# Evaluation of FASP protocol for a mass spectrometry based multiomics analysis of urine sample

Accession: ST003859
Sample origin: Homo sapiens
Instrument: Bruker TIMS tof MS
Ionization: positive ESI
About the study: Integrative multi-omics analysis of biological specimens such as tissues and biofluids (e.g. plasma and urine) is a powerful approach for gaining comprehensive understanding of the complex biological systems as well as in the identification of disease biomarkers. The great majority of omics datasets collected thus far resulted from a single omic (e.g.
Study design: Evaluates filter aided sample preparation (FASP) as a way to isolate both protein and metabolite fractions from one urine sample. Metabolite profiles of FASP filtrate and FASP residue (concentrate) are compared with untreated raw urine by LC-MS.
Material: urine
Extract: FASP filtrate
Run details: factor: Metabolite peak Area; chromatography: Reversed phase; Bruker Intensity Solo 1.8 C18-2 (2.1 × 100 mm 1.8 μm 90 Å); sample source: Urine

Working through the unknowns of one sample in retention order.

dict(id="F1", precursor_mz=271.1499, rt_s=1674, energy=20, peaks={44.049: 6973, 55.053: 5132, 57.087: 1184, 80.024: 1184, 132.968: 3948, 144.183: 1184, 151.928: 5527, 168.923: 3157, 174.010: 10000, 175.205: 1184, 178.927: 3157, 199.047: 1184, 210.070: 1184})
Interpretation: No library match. No formula scored well. Fragments with one fitting formula: 55.053 C4H7+, 44.049 C2H6N+.

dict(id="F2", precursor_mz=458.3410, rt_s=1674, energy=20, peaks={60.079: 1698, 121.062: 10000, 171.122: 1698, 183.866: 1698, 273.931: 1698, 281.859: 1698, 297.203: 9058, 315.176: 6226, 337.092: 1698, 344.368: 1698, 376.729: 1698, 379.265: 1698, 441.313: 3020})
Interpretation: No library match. No formula scored well. Precursor loses NH3 to 441.313. Fragments with one fitting formula: 60.079 C3H10N+.

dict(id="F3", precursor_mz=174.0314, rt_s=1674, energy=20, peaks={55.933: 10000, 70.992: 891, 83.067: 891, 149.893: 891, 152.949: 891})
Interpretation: Likely inorganic or metal-containing ion. (p = 0.65)

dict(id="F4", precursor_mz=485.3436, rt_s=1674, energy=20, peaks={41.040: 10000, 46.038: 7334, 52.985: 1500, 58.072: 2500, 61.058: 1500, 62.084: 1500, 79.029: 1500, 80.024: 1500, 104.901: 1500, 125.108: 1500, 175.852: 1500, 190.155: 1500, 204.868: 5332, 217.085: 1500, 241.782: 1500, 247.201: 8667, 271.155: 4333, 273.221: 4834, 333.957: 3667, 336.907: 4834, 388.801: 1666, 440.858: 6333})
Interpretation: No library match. No formula scored well. Fragments with one fitting formula: 125.108 C7H13N2+, 41.040 C3H5+.

dict(id="F5", precursor_mz=239.1455, rt_s=1675, energy=20, peaks={45.032: (10000, "C2H5O+"), 55.933: 1567, 143.037: 1680, 145.030: 1642})
Interpretation: Likely formula C10H22O6 ([M+H]+, ion C10H23O6+). Class: Organooxygen compounds. This scan alone may not settle the call. (p = 0.90).
Candidates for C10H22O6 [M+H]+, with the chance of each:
  pentaethylene glycol, OCCOCCOCCOCCOCCO: 0.26
  something else: 0.74

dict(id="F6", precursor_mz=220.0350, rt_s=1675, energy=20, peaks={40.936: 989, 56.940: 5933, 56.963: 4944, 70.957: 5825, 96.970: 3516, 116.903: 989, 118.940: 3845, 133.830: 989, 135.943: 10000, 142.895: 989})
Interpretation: Likely inorganic or metal-containing ion. (p = 0.65)

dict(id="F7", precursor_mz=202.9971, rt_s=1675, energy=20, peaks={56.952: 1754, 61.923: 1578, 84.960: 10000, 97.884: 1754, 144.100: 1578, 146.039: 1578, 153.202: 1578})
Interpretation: Likely inorganic or metal-containing ion. (p = 0.65)

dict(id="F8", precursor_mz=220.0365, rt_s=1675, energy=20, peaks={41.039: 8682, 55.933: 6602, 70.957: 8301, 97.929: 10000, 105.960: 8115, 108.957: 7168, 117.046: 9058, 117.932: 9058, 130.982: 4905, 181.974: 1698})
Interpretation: Likely inorganic or metal-containing ion. (p = 0.65)

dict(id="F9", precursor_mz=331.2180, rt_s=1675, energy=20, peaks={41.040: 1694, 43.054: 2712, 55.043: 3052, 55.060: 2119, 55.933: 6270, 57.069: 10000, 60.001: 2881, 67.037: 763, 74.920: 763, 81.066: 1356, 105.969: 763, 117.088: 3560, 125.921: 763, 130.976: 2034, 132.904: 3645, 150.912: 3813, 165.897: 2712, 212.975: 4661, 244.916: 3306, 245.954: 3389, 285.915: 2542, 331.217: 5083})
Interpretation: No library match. No formula scored well. Fragments with one fitting formula: 57.069 C4H9+, 43.054 C3H7+, 41.040 C3H5+.

dict(id="F10", precursor_mz=239.1451, rt_s=1676, energy=20, peaks={45.033: (10000, "C2H5O+"), 55.933: 927, 72.937: 1028, 115.957: 1178, 146.954: 827})
Interpretation: Likely formula C10H22O6 ([M+H]+, ion C10H23O6+). Class: Organooxygen compounds. This scan alone may not settle the call. (p = 0.90).
Candidates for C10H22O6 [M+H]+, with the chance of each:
  pentaethylene glycol, OCCOCCOCCOCCOCCO: 0.26
  something else: 0.74

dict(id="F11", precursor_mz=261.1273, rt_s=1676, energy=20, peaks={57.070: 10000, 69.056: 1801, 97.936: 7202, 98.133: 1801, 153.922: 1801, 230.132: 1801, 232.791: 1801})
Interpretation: Tentative composition C10H22NaO6+. This ion alone may not settle the call.

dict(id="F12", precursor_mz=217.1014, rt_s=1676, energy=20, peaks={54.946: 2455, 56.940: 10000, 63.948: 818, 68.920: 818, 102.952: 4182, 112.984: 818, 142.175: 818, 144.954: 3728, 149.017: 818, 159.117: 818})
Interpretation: Likely inorganic or metal-containing ion. This scan alone may not settle the call. (p = 0.78)

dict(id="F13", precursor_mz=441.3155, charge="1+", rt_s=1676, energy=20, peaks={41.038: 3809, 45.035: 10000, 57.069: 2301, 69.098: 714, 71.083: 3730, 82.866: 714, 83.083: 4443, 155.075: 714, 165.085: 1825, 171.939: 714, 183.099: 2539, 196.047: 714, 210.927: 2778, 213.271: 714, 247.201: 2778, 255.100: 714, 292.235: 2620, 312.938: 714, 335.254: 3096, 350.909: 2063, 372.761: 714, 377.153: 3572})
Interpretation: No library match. No formula scored well. Fragments with one fitting formula: 83.083 C6H11+, 71.083 C5H11+, 57.069 C4H9+, 45.035 C2H5O+, 41.038 C3H5+.

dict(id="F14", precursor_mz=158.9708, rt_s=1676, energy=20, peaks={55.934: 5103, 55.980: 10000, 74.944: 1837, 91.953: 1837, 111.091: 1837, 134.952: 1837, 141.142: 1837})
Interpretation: Likely inorganic or metal-containing ion. (p = 0.65)

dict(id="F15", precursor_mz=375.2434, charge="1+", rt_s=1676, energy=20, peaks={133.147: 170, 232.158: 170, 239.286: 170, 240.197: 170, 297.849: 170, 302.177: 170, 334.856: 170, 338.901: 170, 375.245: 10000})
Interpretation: Tentative composition C21H36NaO4+. This ion alone may not settle the call.

dict(id="F16", precursor_mz=239.1451, rt_s=1677, energy=20, peaks={45.033: (10000, "C2H5O+"), 56.941: 790, 59.049: (2174, "C3H7O+"), 71.929: 2805, 72.937: 1067, 78.994: 2372, 89.059: (988, "C4H9O2+"), 125.095: (1699, "C8H13O+")})
Interpretation: Likely formula C10H22O6 ([M+H]+, ion C10H23O6+). Class: Organooxygen compounds. This scan alone may not settle the call. (p = 0.90).
Candidates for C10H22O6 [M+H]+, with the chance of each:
  pentaethylene glycol, OCCOCCOCCOCCOCCO: 0.26
  something else: 0.74

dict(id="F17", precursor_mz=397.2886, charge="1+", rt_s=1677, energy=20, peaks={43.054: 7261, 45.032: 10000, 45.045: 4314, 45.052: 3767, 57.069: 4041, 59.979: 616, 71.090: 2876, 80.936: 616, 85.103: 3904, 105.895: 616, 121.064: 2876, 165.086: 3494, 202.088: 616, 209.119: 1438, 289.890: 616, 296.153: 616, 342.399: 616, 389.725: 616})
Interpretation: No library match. No formula scored well. Fragments with one fitting formula: 57.069 C4H9+, 45.032 C2H5O+, 43.054 C3H7+.

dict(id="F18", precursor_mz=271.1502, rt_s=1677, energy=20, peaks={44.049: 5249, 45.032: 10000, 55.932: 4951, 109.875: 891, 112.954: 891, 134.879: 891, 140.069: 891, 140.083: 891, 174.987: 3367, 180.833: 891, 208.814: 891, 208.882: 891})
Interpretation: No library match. No formula scored well. Fragments with one fitting formula: 45.032 C2H5O+, 44.049 C2H6N+.

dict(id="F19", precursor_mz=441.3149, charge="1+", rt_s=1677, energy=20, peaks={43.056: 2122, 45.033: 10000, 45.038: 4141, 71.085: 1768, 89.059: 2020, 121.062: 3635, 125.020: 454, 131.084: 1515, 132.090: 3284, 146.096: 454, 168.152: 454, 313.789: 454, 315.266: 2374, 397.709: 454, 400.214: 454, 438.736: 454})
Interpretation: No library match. No formula scored well. Fragments with one fitting formula: 89.059 C4H9O2+, 71.085 C5H11+, 45.033 C2H5O+.

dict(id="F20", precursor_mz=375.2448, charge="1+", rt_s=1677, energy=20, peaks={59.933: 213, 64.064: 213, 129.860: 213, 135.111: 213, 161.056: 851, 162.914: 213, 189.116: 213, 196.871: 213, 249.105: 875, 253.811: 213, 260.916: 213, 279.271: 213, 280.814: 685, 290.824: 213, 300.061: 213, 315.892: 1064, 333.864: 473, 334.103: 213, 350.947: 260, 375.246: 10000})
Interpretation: Tentative composition C21H36NaO4+. This ion alone may not settle the call.

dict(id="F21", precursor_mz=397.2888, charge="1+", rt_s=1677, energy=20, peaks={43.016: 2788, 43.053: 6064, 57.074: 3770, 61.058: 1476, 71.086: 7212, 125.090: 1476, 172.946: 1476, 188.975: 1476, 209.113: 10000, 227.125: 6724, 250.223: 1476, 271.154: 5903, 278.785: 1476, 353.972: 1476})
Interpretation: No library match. No formula scored well. Fragments with one fitting formula: 71.086 C5H11+, 43.053 C3H7+, 43.016 C2H3O+.

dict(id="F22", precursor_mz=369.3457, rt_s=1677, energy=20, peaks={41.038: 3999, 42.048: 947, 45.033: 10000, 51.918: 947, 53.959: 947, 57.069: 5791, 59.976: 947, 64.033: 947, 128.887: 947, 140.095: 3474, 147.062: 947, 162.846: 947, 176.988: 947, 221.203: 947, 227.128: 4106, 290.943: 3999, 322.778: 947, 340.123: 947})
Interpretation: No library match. No formula scored well. Fragments with one fitting formula: 57.069 C4H9+, 45.033 C2H5O+, 41.038 C3H5+.
